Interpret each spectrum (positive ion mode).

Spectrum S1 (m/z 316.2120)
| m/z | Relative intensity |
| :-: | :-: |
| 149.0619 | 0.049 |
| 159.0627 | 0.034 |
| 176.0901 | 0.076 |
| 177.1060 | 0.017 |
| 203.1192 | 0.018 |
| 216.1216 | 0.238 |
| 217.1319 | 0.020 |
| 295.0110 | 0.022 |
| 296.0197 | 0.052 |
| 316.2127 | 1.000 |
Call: Best ion formula, uncertain: C16H30NO5+. This scan alone may not settle the call. RT 89 s.

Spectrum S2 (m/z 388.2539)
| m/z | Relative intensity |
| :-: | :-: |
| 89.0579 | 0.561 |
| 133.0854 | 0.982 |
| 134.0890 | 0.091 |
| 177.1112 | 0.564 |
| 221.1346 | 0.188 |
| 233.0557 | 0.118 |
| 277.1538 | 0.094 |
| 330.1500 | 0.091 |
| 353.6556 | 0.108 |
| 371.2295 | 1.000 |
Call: No confident formula. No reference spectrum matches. RT 144 s.

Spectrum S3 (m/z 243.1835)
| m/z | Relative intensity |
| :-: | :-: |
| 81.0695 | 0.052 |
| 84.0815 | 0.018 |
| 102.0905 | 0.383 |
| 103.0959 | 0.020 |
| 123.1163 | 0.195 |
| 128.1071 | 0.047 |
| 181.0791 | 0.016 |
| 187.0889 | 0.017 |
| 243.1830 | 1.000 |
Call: Fragments with one fitting formula: 128.1071 C7H14NO+, 123.1163 C9H15+, 81.0695 C6H9+. No confident formula. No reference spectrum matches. RT 106 s.

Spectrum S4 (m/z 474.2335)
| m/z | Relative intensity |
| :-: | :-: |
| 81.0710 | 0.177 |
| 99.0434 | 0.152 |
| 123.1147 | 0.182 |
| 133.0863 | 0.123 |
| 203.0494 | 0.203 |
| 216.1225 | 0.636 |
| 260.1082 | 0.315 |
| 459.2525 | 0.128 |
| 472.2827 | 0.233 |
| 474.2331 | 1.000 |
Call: Fragments with one fitting formula: 133.0863 C6H13O3+. Possible markers: 133.0863 (polyethylene glycol unit). No confident formula. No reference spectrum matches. RT 151 s.

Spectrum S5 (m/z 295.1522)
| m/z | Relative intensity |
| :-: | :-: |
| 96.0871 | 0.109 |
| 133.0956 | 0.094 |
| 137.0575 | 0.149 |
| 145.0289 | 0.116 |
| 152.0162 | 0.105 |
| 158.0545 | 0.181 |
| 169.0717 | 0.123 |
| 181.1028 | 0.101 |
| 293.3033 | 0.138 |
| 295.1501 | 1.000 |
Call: Best ion formula, uncertain: C14H24NaO5+. Another ion of the same compound would help confirm this. RT 175 s.

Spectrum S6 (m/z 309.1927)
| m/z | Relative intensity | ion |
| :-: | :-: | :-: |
| 114.1013 | 0.105 |  |
| 122.0376 | 0.028 |  |
| 137.0602 | 0.240 | C8H9O2+ |
| 178.0670 | 0.028 |  |
| 179.0685 | 0.044 | C8H9N3O2+• |
| 232.1015 | 0.037 |  |
| 249.1940 | 0.028 |  |
| 250.1429 | 0.138 | C14H20NO3+ (loss of CH5N3) |
| 292.1672 | 0.073 |  |
| 309.1916 | 1.000 | C15H25N4O3+ (precursor) |
Call: Likely formula C15H24N4O3 ([M+H]+, ion C15H25N4O3+). This scan alone may not settle the call. Confidence 0.72. RT 98 s.

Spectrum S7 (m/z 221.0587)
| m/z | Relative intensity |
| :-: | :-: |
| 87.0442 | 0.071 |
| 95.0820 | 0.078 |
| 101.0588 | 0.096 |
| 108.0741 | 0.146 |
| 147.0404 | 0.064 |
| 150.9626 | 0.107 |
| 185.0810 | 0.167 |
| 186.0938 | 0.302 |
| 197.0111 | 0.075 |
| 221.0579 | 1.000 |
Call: Ion formula C10H10ClN4+; adduct and structure open. This scan alone may not settle the call. RT 56 s.

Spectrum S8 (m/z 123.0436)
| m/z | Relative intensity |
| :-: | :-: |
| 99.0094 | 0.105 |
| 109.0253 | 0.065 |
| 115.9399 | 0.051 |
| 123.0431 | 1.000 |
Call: Best ion formula, uncertain: C7H7O2+. This scan alone may not settle the call. RT 87 s.

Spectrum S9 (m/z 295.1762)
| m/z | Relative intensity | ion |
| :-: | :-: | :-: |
| 107.0484 | 0.035 | C7H7O+ |
| 112.0857 | 0.021 |  |
| 113.0716 | 0.031 | C5H9N2O+ |
| 218.1180 | 0.061 | C13H16NO2+ (loss of CH7N3O) |
| 219.1186 | 0.013 |  |
| 261.1224 | 0.034 |  |
| 275.1515 | 0.014 |  |
| 277.1667 | 0.102 | C14H21N4O2+ (loss of H2O) |
| 278.1523 | 0.018 |  |
| 295.1766 | 1.000 | C14H23N4O3+ (precursor) |
Call: Best ion formula, uncertain: C14H23N4O3+. Confidence 0.78. RT 49 s.
Chance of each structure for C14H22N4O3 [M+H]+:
- N=C(N)NCC(O)CCNC(=O)CCc1ccc(O)cc1 (in silico) (0.05)
- N=C(N)NCCC(O)CNC(=O)CCc1ccc(O)cc1 (in silico) (0.05)
- not listed (0.90)

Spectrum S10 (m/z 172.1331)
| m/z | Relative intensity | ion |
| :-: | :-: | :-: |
| 81.0714 | 0.048 |  |
| 95.0843 | 0.046 |  |
| 109.1011 | 1.000 | C8H13+ (loss of CH5NO2) |
| 110.1059 | 0.060 |  |
| 119.0855 | 0.084 | C9H11+ (loss of 2 H2O + NH3) |
| 137.0962 | 0.105 | C9H13O+ (loss of H2O + NH3) |
| 155.1066 | 0.700 | C9H15O2+ (loss of NH3) |
| 156.1096 | 0.084 |  |
| 172.1319 | 0.810 | C9H18NO2+ (precursor) |
Call: Likely formula C9H14O2 ([M+NH4]+, ion C9H18NO2+). Confidence 0.82. RT 149 s.

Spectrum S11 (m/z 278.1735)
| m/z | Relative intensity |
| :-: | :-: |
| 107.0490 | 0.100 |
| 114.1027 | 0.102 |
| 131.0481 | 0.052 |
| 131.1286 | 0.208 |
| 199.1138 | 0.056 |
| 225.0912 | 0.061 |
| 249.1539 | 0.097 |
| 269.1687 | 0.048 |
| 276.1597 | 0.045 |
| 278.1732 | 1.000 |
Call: Fragments with one fitting formula: 131.1286 C5H15N4+, 114.1027 C5H12N3+, 107.0490 C7H7O+. No confident formula. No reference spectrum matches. RT 142 s.

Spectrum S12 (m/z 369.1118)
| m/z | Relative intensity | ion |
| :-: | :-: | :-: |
| 100.0385 | 0.079 | C4H6NO2+ |
| 128.0544 | 0.159 |  |
| 160.0425 | 1.000 | C6H10NO2S+ |
| 174.0591 | 0.405 | C7H12NO2S+ |
| 193.0966 | 0.242 | C10H13N2O2+ |
| 279.1156 | 0.236 | C14H19N2O2S+ (loss of C2H2O4) |
| 325.1208 | 0.710 | C15H21N2O4S+ (loss of CO2) |
| 326.1255 | 0.137 |  |
| 351.0960 | 0.094 |  |
| 369.1127 | 0.224 | C16H21N2O6S+ (precursor) |
Call: [M+H]+ of C16H20N2O6S; best candidate, uncertain: Penicilloic V Acid, CC1(C)SC(C(NC(=O)COc2ccccc2)C(=O)O)NC1C(=O)O. Class: Carboxylic acids and derivatives. Confidence 0.65. RT 164 s.
Chance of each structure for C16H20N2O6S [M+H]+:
- Penicilloic V Acid, CC1(C)SC(C(NC(=O)COc2ccccc2)C(=O)O)NC1C(=O)O (0.65)
- not listed (0.35)

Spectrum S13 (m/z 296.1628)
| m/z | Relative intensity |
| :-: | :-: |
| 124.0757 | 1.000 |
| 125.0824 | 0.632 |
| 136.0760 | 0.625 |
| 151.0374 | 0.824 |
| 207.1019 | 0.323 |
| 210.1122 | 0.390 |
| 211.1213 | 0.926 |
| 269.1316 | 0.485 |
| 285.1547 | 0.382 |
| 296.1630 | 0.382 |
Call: Fragments with one fitting formula: 136.0760 C8H10NO+, 125.0824 C5H9N4+, 124.0757 C7H10NO+. Possible markers: 136.0760 (tyrosine immonium). No confident formula. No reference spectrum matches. RT 172 s.

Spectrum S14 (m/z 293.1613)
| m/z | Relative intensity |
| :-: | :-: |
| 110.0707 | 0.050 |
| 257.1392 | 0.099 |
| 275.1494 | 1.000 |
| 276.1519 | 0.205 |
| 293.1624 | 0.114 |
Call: Candidate ion formulas, none certain: C14H21N4O3+ (score 0.77, explains 62%). If right, neutral C14H20N4O3, [M+H]+. Under C14H21N4O3+: peaks explained: 275.1494 C14H19N4O2+, 257.1392 C14H17N4O+, 110.0707 C5H8N3+. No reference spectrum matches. RT 46 s.

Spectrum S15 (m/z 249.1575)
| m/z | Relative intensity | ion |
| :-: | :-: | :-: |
| 124.0868 | 0.052 |  |
| 136.0733 | 1.000 | C6H11NNaO+ |
| 137.0741 | 0.114 |  |
| 154.0769 | 0.108 |  |
Call: Best ion formula, uncertain: C12H22N2NaO2+. Another ion of the same compound would help confirm this. Confidence 0.74. RT 62 s.

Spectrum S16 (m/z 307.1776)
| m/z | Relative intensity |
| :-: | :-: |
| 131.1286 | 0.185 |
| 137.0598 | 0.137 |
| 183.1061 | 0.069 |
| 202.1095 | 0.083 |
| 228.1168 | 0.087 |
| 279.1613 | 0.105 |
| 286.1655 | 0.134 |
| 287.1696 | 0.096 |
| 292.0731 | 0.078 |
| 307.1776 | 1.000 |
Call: Fragments with one fitting formula: 131.1286 C5H15N4+. No confident formula. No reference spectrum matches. RT 145 s.

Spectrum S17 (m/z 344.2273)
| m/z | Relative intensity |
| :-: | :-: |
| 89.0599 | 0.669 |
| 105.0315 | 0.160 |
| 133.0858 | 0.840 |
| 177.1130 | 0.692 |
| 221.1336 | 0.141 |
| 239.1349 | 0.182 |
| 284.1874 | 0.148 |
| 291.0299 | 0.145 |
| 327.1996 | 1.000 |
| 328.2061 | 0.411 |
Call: Neutral losses: NH3 to 327.1996. Fragments with one fitting formula: 133.0858 C6H13O3+, 89.0599 C4H9O2+. Possible markers: 133.0858 (polyethylene glycol unit), 89.0599 (polyethylene glycol unit). No confident formula. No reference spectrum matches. RT 138 s.

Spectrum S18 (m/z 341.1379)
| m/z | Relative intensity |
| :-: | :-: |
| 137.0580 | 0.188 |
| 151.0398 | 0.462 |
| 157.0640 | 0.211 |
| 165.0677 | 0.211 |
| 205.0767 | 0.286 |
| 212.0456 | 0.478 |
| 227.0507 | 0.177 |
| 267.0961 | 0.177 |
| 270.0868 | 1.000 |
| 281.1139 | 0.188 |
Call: Best ion formula, uncertain: C20H21O5+. RT 176 s.

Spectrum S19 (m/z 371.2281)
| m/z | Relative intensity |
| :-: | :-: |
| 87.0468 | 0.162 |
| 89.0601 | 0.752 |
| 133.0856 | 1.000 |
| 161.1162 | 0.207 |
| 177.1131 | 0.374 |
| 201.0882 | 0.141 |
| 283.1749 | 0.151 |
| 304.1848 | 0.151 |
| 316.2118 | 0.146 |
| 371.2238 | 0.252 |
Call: Fragments with one fitting formula: 89.0601 C4H9O2+. Possible markers: 89.0601 (polyethylene glycol unit). No confident formula. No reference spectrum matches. RT 144 s.

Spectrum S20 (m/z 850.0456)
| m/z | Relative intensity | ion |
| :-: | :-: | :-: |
| 243.9428 | 0.051 | C4H3KN3O5S+ |
| 245.9378 | 0.146 |  |
| 246.9190 | 0.043 |  |
| 655.9779 | 0.043 |  |
| 675.9667 | 0.110 |  |
| 807.9987 | 1.000 | C33H19KN7O10S3+ (loss of C3H6) |
| 809.0203 | 0.146 | C34H22KN6O10S3+ (loss of C2H3N) |
| 850.0366 | 0.120 | C36H25KN7O10S3+ (precursor) |
Call: Best ion formula, uncertain: C36H25KN7O10S3+. Confidence 0.51. RT 127 s.

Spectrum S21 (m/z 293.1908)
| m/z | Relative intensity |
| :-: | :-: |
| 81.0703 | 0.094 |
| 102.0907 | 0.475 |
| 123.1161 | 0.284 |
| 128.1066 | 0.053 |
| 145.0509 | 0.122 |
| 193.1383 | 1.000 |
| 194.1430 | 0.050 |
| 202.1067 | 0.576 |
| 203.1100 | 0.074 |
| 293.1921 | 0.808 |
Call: Fragments with one fitting formula: 123.1161 C9H15+, 81.0703 C6H9+. No confident formula. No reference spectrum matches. RT 139 s.

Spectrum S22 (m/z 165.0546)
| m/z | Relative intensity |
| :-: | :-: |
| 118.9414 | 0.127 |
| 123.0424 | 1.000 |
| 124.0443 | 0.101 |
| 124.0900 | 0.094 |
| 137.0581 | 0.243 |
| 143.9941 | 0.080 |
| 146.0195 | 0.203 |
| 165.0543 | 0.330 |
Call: Ion formula C9H9O3+; adduct and structure open. This scan alone may not settle the call. Some main peaks are unassigned, so the spectrum may be mixed. RT 88 s.

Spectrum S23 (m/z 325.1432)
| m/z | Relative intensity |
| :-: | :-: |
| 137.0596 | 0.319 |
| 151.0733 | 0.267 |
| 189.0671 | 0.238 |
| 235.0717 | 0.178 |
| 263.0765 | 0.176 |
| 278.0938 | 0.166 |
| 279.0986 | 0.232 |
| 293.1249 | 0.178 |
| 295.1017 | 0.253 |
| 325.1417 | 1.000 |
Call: Likely formula C20H20O4 ([M+H]+, ion C20H21O4+). RT 173 s.

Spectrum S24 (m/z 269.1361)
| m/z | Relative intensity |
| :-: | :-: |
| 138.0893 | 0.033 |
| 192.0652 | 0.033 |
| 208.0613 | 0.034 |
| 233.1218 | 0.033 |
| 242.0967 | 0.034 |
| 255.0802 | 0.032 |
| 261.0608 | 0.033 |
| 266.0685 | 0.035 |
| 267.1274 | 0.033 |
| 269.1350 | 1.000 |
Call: Best ion formula, uncertain: C12H22NaO5+. Another ion of the same compound would help confirm this. RT 164 s.

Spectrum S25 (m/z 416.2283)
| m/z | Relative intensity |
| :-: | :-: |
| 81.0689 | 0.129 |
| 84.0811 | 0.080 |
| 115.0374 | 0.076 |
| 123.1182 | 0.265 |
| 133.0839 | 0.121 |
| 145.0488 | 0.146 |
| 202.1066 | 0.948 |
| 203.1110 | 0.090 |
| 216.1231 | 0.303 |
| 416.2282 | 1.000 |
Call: Fragments with one fitting formula: 84.0811 C5H10N+. No confident formula. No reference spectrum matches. RT 148 s.

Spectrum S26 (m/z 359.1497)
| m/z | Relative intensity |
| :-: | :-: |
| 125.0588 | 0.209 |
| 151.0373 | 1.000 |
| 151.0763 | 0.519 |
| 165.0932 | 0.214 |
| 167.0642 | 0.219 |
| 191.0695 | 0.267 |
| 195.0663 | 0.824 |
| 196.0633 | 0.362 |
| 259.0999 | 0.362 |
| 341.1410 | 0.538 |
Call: Best ion formula, uncertain: C20H23O6+. RT 173 s.

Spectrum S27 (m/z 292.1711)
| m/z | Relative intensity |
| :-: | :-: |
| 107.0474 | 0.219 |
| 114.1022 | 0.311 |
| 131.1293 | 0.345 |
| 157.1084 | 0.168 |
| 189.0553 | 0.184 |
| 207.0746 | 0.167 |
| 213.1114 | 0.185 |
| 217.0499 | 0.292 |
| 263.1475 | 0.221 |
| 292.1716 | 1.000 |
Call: Fragments with one fitting formula: 157.1084 C6H13N4O+, 131.1293 C5H15N4+. No confident formula. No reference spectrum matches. RT 146 s.

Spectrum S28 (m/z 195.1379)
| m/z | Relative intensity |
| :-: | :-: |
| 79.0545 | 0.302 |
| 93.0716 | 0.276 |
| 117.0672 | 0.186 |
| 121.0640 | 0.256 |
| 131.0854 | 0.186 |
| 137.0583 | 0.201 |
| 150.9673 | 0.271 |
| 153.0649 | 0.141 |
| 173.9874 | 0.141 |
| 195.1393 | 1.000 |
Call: Ion formula C12H19O2+; adduct and structure open. RT 176 s.

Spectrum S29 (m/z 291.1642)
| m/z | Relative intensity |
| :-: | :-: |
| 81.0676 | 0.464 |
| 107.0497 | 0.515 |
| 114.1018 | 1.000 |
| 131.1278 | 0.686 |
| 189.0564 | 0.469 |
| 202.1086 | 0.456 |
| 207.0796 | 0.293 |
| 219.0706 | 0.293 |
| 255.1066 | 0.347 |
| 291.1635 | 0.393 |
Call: No confident formula. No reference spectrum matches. RT 143 s.

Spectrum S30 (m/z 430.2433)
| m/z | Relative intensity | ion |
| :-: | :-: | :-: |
| 99.0419 | 0.115 |  |
| 102.0919 | 0.055 | C5H12NO+ |
| 115.0389 | 0.112 | C5H7O3+ from *C(=O)CCC(=O)OC |
| 123.1168 | 0.184 | C9H15+ |
| 159.0623 | 0.055 |  |
| 216.1228 | 1.000 | C10H18NO4+ |
| 217.1232 | 0.087 |  |
| 218.1321 | 0.056 |  |
| 298.2012 | 0.067 | C16H28NO4+ |
| 430.2425 | 0.823 | C21H36NO8+ (precursor) |
Call: Likely COC(=O)CCC(=O)OCCN1C(C)(C)CC(OC(=O)CCC(=O)OC)CC1(C)C (C21H35NO8, [M+H]+). Confidence 0.74. RT 159 s.
Chance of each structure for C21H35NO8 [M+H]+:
- COC(=O)CCC(=O)OCCN1C(C)(C)CC(OC(=O)CCC(=O)OC)CC1(C)C (0.74)
- not listed (0.26)

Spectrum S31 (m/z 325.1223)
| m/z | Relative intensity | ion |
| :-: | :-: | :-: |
| 86.0060 | 0.056 | C3H4NS+ |
| 128.0520 | 0.206 | C6H10NS+ |
| 163.0735 | 0.058 |  |
| 174.0578 | 0.486 | C7H12NO2S+ |
| 175.0605 | 0.098 |  |
| 193.0974 | 0.264 | C10H13N2O2+ |
| 279.1182 | 0.236 |  |
| 281.1145 | 0.046 |  |
| 293.0916 | 0.050 |  |
| 325.1210 | 1.000 | C15H21N2O4S+ (precursor) |
Call: Best ion formula, uncertain: C15H21N2O4S+. Confidence 0.64. RT 165 s.

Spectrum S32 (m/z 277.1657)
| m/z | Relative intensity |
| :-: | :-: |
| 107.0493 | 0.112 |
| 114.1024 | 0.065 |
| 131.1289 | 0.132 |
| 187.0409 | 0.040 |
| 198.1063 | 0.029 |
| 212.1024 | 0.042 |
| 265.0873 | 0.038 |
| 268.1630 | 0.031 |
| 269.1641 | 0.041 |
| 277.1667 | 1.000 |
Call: Fragments with one fitting formula: 131.1289 C5H15N4+, 114.1024 C5H12N3+. No confident formula. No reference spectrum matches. RT 143 s.

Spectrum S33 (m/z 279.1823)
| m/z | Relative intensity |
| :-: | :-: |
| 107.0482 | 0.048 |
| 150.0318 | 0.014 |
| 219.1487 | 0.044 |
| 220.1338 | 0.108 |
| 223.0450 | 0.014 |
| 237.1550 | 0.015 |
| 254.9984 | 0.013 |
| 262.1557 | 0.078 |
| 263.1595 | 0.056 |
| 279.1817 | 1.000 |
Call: Neutral losses: NH3 to 262.1557. No confident formula. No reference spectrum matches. RT 71 s.

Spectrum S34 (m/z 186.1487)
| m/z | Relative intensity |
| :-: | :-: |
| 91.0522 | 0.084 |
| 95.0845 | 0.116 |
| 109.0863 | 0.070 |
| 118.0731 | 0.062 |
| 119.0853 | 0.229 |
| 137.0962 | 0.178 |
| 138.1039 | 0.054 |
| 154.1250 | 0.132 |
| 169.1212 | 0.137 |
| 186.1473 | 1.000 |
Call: Neutral losses: NH3 to 169.1212, C3H9NO2 to 95.0845. No confident formula. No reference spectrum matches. RT 156 s.
